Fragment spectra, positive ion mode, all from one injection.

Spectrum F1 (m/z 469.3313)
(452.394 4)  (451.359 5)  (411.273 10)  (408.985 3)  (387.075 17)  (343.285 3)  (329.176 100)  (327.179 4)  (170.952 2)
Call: Composition C28H46NaO4+; not identified further. This scan alone may not settle the call. Some main peaks are unassigned, so the spectrum may be mixed. Retention time: 31.9 min.

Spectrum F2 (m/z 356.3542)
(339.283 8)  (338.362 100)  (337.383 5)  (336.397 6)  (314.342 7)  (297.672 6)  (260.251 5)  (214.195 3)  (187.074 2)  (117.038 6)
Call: Ion formula probably C22H46NO2+. Some main peaks are unassigned, so the spectrum may be mixed. Retention time: 31.9 min.

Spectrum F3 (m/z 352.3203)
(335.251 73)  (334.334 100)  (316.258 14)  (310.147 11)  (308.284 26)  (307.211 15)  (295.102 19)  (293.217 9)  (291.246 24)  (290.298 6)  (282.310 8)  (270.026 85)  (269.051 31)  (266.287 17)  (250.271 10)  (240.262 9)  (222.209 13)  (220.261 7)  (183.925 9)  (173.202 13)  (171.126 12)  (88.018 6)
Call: Ion formula probably C20H43NNaO2+. Another ion of the same compound would help confirm this. Some main peaks are unassigned, so the spectrum may be mixed. Retention time: 31.8 min.

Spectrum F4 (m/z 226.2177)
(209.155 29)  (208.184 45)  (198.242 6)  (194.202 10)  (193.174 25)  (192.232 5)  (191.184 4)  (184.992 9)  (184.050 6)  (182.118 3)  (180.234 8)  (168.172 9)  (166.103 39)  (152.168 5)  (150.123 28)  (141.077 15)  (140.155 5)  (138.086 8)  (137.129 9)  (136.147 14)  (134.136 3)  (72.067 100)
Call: Ion formula probably C14H28NO+. This scan alone may not settle the call. Some main peaks are unassigned, so the spectrum may be mixed. Retention time: 31.8 min.

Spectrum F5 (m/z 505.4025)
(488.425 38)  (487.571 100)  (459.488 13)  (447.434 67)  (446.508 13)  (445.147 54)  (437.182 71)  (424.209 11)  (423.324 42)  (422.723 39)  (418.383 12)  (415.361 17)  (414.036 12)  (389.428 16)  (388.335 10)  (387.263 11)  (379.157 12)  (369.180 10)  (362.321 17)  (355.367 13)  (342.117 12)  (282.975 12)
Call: Ion formula probably C30H53N2O4+. This scan alone may not settle the call. Some main peaks are unassigned, so the spectrum may be mixed. Retention time: 31.8 min.

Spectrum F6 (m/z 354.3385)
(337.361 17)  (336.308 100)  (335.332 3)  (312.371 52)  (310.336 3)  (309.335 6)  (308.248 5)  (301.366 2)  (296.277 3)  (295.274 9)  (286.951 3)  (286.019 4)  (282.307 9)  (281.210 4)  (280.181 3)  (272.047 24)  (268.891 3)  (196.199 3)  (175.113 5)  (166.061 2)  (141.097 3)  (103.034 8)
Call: Ion formula probably C22H44NO2+. This scan alone may not settle the call. Some main peaks are unassigned, so the spectrum may be mixed. Retention time: 31.9 min.

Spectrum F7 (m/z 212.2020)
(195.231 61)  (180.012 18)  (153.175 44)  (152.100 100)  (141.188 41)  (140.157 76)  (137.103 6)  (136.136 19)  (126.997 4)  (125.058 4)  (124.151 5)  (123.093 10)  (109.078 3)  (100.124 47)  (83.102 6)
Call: Ion formula probably C13H26NO+. This scan alone may not settle the call. Some main peaks are unassigned, so the spectrum may be mixed. Retention time: 31.8 min.

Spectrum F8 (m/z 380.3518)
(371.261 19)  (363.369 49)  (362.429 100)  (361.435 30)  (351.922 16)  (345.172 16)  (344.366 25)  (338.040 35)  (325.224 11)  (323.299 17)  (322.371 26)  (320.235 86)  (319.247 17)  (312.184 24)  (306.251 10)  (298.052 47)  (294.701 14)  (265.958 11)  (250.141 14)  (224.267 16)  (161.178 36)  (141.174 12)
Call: Ion formula probably C22H47NNaO2+. Another ion of the same compound would help confirm this. Some main peaks are unassigned, so the spectrum may be mixed. Retention time: 31.8 min.

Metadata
Organism or sample type: Homo sapiens
Acquired on: LTQ Orbitrap Velos
Material: cells
Treatment: viral protein orf6 plasmid
Strain: HEK293T
Time: 48 h
Data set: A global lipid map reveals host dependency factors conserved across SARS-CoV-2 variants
Keywords: SARS-CoV-2, coronavirus, COVID-19, lipidomics, triacylglycerol, lipid droplets
